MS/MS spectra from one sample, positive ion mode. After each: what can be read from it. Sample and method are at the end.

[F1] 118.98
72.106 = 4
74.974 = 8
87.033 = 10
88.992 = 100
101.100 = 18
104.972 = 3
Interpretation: Likely inorganic or metal-containing ion. A better scan would help confirm this. Elutes at 60 s.

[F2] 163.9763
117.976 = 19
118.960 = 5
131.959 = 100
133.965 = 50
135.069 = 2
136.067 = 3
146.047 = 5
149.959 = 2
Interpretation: Likely inorganic or metal-containing ion. A better scan would help confirm this. Elutes at 62 s.

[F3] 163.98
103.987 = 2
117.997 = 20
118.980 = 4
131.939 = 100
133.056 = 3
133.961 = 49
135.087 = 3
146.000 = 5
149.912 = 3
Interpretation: Likely inorganic or metal-containing ion. A better scan would help confirm this. Elutes at 61 s.

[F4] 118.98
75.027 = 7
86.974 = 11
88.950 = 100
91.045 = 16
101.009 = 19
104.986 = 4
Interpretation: Likely inorganic or metal-containing ion. A better scan would help confirm this. Elutes at 61 s.

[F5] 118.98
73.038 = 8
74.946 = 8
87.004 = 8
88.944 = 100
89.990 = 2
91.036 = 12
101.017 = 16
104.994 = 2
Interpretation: Likely inorganic or metal-containing ion. A better scan would help confirm this. Elutes at 59 s.

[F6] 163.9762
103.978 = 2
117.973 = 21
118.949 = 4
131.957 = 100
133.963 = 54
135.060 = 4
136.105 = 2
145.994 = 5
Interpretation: Likely inorganic or metal-containing ion. A better scan would help confirm this. Elutes at 59 s.

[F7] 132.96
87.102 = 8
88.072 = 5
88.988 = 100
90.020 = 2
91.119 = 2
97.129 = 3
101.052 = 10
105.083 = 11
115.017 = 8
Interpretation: Likely inorganic or metal-containing ion. A better scan would help confirm this. Elutes at 62 s.

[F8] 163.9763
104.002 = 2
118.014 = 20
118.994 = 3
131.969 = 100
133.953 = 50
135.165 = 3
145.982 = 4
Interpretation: Likely inorganic or metal-containing ion. A better scan would help confirm this. Elutes at 60 s.

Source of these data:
Sample origin: Homo sapiens
MS platform: LTQ Orbitrap Velos (Thermo Scientific)
Study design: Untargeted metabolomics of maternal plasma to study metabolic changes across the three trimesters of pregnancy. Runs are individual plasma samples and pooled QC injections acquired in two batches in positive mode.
Run details: material: maternal plasma
Title: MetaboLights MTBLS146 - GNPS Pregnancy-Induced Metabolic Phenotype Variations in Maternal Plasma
Keywords: Homo sapiens
Repository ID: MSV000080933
